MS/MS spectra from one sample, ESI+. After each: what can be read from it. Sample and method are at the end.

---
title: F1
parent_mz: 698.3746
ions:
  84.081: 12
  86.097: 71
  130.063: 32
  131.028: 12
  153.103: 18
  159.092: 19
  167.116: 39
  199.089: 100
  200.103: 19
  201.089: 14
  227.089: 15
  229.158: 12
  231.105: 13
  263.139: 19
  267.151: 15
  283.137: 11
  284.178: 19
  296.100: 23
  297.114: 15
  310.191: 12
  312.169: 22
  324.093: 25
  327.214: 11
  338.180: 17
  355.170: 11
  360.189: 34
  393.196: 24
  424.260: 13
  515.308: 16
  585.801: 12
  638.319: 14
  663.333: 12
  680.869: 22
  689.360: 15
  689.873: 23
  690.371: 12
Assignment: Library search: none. No formula scored well. Mass differences fit H2O + NH3 to 663.333. Small ions: 86.097 C5H12N+, 84.081 C5H10N+. Observed at 4.7 min.

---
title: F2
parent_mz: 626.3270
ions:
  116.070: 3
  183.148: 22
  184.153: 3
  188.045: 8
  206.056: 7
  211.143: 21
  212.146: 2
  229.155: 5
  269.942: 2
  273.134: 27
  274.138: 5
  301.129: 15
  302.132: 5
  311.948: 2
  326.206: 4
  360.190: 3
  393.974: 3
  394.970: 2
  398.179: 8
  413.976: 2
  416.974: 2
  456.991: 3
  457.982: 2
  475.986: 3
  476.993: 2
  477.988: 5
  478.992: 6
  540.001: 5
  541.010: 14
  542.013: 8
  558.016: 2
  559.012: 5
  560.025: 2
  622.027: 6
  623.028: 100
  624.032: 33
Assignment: Ion C31H44N7O7+, likely [M+H]+ of C31H43N7O7; structure open. Some main peaks are unassigned, so the spectrum may be mixed. Observed at 5.0 min.

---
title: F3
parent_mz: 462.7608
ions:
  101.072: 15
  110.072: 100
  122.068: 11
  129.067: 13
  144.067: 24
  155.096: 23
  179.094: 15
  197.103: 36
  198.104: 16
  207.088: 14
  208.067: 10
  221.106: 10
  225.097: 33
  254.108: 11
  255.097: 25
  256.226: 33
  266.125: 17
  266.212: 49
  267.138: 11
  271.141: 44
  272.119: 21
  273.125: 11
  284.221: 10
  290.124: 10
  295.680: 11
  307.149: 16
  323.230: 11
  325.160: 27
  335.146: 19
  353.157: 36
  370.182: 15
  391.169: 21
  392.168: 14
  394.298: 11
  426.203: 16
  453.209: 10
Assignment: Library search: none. No formula scored well. Small ions: 101.072 C4H9N2O+. Observed at 4.9 min.

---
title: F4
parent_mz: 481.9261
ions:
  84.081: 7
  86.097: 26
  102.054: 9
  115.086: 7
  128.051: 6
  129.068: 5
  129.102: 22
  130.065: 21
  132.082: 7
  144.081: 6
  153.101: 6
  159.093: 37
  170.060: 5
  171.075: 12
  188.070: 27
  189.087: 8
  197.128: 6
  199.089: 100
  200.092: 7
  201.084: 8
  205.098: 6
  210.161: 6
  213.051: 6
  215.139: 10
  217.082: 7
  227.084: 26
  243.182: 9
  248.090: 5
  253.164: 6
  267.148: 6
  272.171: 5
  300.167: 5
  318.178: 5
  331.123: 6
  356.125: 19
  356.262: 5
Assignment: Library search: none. No formula scored well. Small ions: 115.086 C5H11N2O+, 102.054 C4H8NO2+, 86.097 C5H12N+, 84.081 C5H10N+. Observed at 4.4 min.

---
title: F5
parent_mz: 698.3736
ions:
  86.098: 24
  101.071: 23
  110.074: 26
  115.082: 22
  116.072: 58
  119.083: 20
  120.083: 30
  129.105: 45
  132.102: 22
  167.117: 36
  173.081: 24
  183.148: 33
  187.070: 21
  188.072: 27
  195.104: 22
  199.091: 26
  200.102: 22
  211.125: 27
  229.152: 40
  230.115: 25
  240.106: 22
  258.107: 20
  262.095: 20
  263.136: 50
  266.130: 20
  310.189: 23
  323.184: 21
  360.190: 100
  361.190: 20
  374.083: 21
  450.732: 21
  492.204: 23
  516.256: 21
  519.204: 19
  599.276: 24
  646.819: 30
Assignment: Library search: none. No formula scored well. Small ions: 116.072 C5H10NO2+, 101.071 C4H9N2O+, 86.098 C5H12N+. Observed at 4.6 min.

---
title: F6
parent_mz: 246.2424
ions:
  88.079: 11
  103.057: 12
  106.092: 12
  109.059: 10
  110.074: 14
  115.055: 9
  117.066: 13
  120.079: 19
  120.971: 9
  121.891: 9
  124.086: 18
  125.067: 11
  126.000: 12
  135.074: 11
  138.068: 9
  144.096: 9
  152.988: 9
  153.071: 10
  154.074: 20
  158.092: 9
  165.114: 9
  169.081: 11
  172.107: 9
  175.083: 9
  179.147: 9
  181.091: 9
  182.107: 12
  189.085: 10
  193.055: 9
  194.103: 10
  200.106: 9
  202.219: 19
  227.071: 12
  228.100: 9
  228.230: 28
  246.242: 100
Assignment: Best ion formula, uncertain: C14H32NO2+. Observed at 4.7 min.

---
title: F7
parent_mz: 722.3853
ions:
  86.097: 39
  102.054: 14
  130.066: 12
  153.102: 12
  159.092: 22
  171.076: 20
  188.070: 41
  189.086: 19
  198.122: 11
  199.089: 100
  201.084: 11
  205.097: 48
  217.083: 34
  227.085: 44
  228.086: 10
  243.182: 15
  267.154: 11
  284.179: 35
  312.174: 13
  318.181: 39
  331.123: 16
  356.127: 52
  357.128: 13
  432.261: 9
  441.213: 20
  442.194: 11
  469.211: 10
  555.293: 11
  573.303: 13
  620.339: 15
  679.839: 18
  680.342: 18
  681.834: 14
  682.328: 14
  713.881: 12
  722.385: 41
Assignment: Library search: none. No formula scored well. Mass differences fit C3H6 to 680.342. Small ions: 102.054 C4H8NO2+, 86.097 C5H12N+. Observed at 4.4 min.

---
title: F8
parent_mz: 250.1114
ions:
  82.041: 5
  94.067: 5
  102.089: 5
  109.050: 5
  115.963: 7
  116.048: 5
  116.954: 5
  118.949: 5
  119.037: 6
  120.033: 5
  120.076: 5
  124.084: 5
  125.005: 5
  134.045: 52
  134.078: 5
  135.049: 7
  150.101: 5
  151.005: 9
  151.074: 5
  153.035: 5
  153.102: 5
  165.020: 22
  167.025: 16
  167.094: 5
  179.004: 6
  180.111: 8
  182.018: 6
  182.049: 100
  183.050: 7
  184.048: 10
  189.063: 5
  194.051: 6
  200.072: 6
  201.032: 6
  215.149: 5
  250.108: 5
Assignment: Best ion formula, uncertain: C11H16N5S+. Observed at 4.6 min.
Fragment ions: 82.041: C3H4N3+ | 94.067: C6H8N+ | 109.050: C4H5N4+ | 116.048: C8H6N+ | 134.045: C5H4N5+ | 150.101: C8H12N3+ | 182.049: C6H8N5S+ loss of C5H8 | 194.051: C7H8N5S+ loss of C4H8
Possible structures for C11H15N5S [M+H]+ (probability): 19% N-(3-methylbut-2-enyl)-2-methylsulfanyl-7H-purin-6-amine, CSc1nc(NCC=C(C)C)c2[nH]cnc2n1 | 81% not listed

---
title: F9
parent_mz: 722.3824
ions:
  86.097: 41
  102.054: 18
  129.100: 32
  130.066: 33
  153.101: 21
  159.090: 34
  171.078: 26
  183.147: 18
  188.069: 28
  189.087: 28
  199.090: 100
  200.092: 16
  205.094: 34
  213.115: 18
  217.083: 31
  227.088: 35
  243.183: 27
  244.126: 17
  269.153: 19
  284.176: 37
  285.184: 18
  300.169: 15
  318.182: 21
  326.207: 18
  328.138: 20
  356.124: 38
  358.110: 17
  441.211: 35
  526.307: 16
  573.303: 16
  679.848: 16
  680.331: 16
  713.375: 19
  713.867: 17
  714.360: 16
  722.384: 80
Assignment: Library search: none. No formula scored well. Mass differences fit C3H6 to 680.331. Small ions: 102.054 C4H8NO2+, 86.097 C5H12N+. Observed at 4.4 min.

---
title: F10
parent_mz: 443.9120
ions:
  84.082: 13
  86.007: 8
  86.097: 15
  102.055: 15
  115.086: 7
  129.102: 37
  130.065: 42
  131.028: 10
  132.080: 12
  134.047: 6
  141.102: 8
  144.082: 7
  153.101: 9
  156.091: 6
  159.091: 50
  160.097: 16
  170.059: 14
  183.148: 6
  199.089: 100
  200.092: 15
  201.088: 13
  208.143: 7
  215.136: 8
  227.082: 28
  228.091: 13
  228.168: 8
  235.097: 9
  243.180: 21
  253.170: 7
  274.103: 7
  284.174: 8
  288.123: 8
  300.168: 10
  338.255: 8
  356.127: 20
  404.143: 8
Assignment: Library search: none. No formula scored well. Small ions: 115.086 C5H11N2O+, 102.055 C4H8NO2+, 86.097 C5H12N+, 84.082 C5H10N+. Observed at 4.5 min.

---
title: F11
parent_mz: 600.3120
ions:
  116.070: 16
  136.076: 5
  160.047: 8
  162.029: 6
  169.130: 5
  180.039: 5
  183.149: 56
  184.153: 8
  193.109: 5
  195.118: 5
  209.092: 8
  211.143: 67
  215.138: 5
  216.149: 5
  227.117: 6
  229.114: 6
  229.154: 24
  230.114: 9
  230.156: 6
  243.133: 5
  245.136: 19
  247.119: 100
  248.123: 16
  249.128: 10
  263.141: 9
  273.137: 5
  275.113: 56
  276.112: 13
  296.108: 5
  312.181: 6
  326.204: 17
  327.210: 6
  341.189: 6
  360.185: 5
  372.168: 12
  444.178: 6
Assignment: Best ion formula, uncertain: C29H42N7O7+. Observed at 4.3 min.
Fragment ions: 116.070: C5H10NO2+ | 136.076: C8H10NO+ | 162.029: C7H4N3O2+ | 180.039: C7H6N3O3+ | 183.149: C10H19N2O+ | 209.092: C10H13N2O3+ | 211.143: C11H19N2O2+ | 215.138: C10H19N2O3+ | 216.149: C13H18N3+ | 227.117: C14H15N2O+ | 229.114: C5H17N4O6+ | 229.154: C11H21N2O3+ | 372.168: C18H22N5O4+

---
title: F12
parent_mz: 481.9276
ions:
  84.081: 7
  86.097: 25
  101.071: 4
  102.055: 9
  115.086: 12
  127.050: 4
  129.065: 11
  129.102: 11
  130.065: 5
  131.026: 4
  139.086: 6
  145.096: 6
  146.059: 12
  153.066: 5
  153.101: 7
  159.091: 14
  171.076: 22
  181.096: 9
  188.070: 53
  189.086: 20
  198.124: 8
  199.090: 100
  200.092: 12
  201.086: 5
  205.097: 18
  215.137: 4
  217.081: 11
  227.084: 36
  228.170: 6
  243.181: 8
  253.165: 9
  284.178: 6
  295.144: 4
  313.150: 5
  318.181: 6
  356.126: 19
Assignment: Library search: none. No formula scored well. Small ions: 115.086 C5H11N2O+, 102.055 C4H8NO2+, 86.097 C5H12N+, 84.081 C5H10N+. Observed at 4.5 min.

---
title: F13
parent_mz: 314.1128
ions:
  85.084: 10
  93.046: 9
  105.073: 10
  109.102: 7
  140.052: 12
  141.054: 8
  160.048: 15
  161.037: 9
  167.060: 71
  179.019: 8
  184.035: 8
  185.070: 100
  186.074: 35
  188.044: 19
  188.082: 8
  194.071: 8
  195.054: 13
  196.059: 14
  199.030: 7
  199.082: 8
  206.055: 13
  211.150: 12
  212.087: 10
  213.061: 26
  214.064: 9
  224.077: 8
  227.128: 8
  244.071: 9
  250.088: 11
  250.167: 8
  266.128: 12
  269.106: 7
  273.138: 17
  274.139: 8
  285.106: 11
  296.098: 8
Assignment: Tentatively CC(O)C(NC(=O)c1cc2c(cn1)[nH]c1ccccc12)C(=O)O (C16H15N3O4, [M+H]+). Observed at 4.7 min.
Fragment ions: 93.046: C5H5N2+ | 141.054: C7H9O3+ | 167.060: C11H7N2+ | 184.035: C6H6N3O4+ | 185.070: C11H9N2O+ | 188.044: C9H6N3O2+ | 188.082: C10H10N3O+ | 194.071: C12H8N3+ | 195.054: C12H7N2O+ | 196.059: C9H10NO4+ | 206.055: C9H8N3O3+ | 244.071: C12H10N3O3+ loss of C4H6O
Possible structures for C16H15N3O4 [M+H]+ (probability): 58% CC(O)C(NC(=O)c1cc2c(cn1)[nH]c1ccccc12)C(=O)O | 42% not listed

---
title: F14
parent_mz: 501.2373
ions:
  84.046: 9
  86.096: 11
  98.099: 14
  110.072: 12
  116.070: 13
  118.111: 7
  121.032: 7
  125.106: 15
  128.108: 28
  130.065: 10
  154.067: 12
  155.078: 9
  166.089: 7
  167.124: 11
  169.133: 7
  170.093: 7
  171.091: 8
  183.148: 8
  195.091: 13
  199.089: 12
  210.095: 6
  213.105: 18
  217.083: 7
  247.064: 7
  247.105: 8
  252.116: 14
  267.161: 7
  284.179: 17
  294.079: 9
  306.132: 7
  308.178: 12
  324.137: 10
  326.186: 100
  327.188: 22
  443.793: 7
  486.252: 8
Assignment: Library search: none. No formula scored well. Small ions: 116.070 C5H10NO2+, 86.096 C5H12N+, 84.046 C4H6NO+. Observed at 4.4 min.

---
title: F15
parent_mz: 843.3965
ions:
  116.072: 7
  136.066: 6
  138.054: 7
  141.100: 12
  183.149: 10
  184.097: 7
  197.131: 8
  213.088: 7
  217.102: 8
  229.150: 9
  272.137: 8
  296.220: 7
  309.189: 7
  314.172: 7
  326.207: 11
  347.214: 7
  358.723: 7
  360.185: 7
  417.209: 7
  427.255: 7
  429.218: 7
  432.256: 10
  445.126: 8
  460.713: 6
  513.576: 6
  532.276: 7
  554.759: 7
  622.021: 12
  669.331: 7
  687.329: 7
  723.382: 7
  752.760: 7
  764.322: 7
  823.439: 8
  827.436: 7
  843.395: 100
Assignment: Best ion formula, uncertain: C41H56N8NaO10+. This ion alone may not settle the call. Observed at 4.6 min.
Fragment ions: 116.072: C5H10NO2+ | 141.100: C5H14N2NaO+ | 183.149: C10H19N2O+ | 184.097: C9H14NO3+ | 843.395: precursor

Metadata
Source given for the study: environmental samples
Mass spectrometer: maXis
Preparation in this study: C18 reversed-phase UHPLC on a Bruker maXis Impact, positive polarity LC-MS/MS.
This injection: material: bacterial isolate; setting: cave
Dataset: Cave Bacteria Metabolic Profiling
